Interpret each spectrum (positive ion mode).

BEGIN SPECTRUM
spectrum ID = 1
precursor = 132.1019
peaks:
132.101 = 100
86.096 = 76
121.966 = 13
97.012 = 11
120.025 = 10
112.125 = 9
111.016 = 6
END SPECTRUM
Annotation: Ion C6H14NO2+, likely [M+H]+ of C6H13NO2; structure open. Likely class: Carboxylic acids and derivatives. This scan alone may not settle the call. (p = 0.92). Eluted at 10.6 min.
Structure candidates for C6H13NO2 [M+H]+, most likely first: 0.42 Leucine, CC(C)CC(N)C(=O)O; 0.08 Isoleucine, CCC(C)C(N)C(=O)O; 0.50 something else

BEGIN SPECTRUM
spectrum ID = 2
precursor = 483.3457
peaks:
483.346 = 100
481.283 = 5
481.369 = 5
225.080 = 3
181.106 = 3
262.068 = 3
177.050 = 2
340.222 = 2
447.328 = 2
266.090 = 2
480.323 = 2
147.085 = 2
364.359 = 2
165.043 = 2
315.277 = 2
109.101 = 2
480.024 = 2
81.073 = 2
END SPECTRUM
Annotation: Ion formula probably C31H47O4+. Eluted at 10.6 min.

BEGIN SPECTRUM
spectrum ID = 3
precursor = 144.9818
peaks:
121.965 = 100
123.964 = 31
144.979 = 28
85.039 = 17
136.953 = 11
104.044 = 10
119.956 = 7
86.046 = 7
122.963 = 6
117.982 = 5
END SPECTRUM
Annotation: Likely inorganic or metal-containing ion. (p = 0.80). Eluted at 10.6 min.

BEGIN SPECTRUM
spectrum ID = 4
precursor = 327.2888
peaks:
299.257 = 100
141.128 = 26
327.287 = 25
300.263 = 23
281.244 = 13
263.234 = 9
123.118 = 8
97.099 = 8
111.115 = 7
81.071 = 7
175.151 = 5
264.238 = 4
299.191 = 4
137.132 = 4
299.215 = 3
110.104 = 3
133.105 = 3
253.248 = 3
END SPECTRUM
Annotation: Ion formula probably C20H39O3+. This scan alone may not settle the call. (p = 0.86). Eluted at 10.6 min.

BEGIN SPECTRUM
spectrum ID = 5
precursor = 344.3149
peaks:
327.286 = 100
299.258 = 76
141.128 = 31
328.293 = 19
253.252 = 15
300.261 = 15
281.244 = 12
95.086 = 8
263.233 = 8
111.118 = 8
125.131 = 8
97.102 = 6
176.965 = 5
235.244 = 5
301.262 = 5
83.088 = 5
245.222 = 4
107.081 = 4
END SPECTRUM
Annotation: The ion is C20H42NO3+. This scan alone may not settle the call. Eluted at 10.7 min.

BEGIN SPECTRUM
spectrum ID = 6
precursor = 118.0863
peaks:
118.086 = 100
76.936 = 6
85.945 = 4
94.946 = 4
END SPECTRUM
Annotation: The ion is C5H12NO2+. This scan alone may not settle the call. Eluted at 10.7 min.

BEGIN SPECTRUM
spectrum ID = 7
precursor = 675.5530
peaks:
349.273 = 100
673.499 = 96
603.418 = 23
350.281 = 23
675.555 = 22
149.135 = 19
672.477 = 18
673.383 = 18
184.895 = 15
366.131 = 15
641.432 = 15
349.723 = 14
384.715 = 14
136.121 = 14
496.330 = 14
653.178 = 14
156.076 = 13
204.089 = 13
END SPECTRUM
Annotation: The ion is C40H76NaO6+. This ion alone may not settle the call. Some main peaks are unassigned, so the spectrum may be mixed. Eluted at 10.7 min.

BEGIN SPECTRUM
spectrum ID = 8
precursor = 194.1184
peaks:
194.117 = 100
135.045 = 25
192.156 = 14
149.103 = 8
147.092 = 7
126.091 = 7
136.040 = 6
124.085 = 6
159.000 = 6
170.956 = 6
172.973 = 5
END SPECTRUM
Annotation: Ion formula probably C11H16NO2+. This scan alone may not settle the call. Eluted at 10.7 min.

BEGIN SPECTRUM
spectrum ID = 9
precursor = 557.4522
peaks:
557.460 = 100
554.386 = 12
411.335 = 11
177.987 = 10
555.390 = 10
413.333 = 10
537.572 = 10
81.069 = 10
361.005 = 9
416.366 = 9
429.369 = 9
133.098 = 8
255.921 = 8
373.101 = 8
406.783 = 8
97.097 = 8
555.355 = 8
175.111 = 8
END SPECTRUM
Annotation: Ion formula probably C36H61O4+. This scan alone may not settle the call. Eluted at 10.9 min.

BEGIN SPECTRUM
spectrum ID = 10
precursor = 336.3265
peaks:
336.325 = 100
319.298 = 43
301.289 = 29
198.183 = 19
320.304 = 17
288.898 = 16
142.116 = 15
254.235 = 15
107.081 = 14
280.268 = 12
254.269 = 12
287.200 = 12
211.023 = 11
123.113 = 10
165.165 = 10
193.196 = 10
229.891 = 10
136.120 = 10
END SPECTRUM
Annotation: Ion formula probably C22H42NO+. Eluted at 10.9 min.

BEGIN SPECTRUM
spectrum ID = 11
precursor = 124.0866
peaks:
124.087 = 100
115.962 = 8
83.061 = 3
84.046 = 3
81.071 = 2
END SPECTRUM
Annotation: Ion formula probably C6H10N3+. Eluted at 10.9 min.

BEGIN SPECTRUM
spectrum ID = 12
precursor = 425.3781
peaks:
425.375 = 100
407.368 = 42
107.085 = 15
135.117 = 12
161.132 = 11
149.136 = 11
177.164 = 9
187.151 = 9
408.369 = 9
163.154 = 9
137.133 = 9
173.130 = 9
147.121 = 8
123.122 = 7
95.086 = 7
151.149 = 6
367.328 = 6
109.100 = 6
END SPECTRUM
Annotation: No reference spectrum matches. Formula: undetermined. Neutral losses: H2O to 407.368. Fragments with one fitting formula: 161.132 C12H17+, 137.133 C10H17+, 135.117 C10H15+, 95.086 C7H11+. Eluted at 11.0 min.

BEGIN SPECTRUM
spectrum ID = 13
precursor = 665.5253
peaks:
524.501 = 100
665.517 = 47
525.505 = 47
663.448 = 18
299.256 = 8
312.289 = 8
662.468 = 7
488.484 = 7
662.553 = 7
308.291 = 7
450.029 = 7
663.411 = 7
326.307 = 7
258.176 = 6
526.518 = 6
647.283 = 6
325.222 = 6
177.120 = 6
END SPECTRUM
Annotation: Ion formula probably C35H74N2O7P+. This scan alone may not settle the call. (p = 0.68). Eluted at 11.1 min.

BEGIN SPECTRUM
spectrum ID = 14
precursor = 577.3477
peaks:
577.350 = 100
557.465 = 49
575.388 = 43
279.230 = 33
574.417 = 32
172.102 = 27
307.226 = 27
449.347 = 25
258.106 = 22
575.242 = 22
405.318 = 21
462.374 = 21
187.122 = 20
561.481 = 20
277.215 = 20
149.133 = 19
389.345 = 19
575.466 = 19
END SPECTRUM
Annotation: Ion formula probably C34H50NaO6+. This ion alone may not settle the call. Eluted at 11.1 min.

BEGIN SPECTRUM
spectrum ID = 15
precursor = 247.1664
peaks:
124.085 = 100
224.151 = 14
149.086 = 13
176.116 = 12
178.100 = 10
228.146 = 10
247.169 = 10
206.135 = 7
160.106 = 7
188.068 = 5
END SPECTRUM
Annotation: Ion formula probably C12H19N6+. This ion alone may not settle the call. Some main peaks are unassigned, so the spectrum may be mixed. Eluted at 11.1 min.

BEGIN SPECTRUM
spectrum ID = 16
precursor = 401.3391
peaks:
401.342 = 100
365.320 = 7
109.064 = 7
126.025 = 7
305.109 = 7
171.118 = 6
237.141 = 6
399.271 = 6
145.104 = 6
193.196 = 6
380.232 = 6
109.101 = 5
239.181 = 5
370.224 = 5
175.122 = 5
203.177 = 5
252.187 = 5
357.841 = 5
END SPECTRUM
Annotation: Ion formula probably C27H45O2+. This scan alone may not settle the call. Eluted at 11.1 min.

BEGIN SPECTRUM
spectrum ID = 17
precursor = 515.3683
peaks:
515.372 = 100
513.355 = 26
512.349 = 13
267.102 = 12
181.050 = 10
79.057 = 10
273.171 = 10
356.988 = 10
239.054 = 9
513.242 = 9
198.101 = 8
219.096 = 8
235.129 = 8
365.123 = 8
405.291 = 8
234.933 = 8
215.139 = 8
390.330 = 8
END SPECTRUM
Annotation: Ion formula probably C30H52NaO5+. This scan alone may not settle the call. Eluted at 11.1 min.

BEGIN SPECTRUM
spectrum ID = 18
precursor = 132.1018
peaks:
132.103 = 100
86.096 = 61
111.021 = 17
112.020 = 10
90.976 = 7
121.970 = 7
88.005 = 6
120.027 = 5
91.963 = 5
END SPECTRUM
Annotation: Tentatively Leucine, CC(C)CC(N)C(=O)O or a related isomer (C6H13NO2, [M+H]+). Likely class: Carboxylic acids and derivatives. This scan alone may not settle the call. (p = 0.58). Eluted at 11.2 min.
Structure candidates for C6H13NO2 [M+H]+, most likely first: 0.58 Leucine, CC(C)CC(N)C(=O)O; 0.08 Isoleucine, CCC(C)C(N)C(=O)O; 0.34 something else

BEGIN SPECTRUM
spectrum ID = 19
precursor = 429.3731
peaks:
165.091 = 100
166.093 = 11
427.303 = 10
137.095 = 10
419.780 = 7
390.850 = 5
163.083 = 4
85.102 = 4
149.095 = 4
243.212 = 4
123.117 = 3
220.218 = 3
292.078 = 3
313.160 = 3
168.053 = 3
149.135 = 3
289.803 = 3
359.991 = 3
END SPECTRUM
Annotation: Ion formula probably C29H49O2+. (p = 0.73). Eluted at 11.2 min.

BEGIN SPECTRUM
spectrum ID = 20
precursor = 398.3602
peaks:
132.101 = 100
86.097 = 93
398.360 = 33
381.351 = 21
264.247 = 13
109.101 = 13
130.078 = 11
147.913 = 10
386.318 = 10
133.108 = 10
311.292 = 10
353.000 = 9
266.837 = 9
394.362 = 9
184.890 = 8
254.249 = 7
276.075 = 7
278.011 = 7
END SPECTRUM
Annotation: Tentatively 4-methyl-2-(octadecanoylamino)pentanoic acid, CCCCCCCCCCCCCCCCCC(=O)NC(CC(C)C)C(=O)O or a related isomer (C24H47NO3, [M+H]+). Likely class: Carboxylic acids and derivatives. (p = 0.51). Eluted at 11.2 min.
Structure candidates for C24H47NO3 [M+H]+, most likely first: 0.36 4-methyl-2-(octadecanoylamino)pentanoic acid, CCCCCCCCCCCCCCCCCC(=O)NC(CC(C)C)C(=O)O; 0.04 2-(octadecanoylamino)hexanoic acid, CCCCCCCCCCCCCCCCCC(=O)NC(CCCC)C(=O)O; 0.60 something else

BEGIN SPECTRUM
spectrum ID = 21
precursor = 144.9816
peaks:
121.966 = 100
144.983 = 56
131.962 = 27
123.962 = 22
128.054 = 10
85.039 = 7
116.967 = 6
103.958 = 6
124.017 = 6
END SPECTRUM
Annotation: Likely inorganic or metal-containing ion. (p = 0.80). Eluted at 11.2 min.

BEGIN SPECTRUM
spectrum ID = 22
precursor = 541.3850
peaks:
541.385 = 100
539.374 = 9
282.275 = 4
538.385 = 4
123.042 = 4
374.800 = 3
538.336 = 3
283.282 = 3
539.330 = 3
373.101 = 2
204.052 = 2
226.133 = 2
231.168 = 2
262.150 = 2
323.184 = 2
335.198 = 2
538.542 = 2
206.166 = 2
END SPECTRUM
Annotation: Ion formula probably C32H54NaO5+. This ion alone may not settle the call. Eluted at 11.2 min.

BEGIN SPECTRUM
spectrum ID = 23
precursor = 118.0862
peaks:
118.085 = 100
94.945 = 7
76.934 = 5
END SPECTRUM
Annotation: Ion formula probably C5H12NO2+. Eluted at 11.3 min.

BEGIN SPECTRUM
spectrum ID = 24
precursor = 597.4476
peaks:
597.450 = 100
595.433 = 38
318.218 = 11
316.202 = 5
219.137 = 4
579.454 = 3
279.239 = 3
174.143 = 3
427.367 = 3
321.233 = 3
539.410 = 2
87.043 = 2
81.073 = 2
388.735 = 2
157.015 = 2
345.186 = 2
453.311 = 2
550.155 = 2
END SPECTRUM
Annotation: Ion formula probably C36H62NaO5+. This ion alone may not settle the call. Eluted at 11.3 min.

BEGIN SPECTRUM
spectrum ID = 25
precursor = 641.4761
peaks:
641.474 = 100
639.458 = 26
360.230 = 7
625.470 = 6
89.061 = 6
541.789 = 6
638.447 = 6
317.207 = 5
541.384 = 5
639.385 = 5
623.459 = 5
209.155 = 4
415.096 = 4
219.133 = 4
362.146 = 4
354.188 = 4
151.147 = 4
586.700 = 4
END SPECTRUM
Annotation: Ion formula probably C40H65O6+. This scan alone may not settle the call. Eluted at 11.3 min.

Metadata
Organism: Mus musculus
MS platform: maXis
Preparation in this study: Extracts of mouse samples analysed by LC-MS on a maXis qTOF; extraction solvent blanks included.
Genotype: wild type
Model: MUP-uPA
Data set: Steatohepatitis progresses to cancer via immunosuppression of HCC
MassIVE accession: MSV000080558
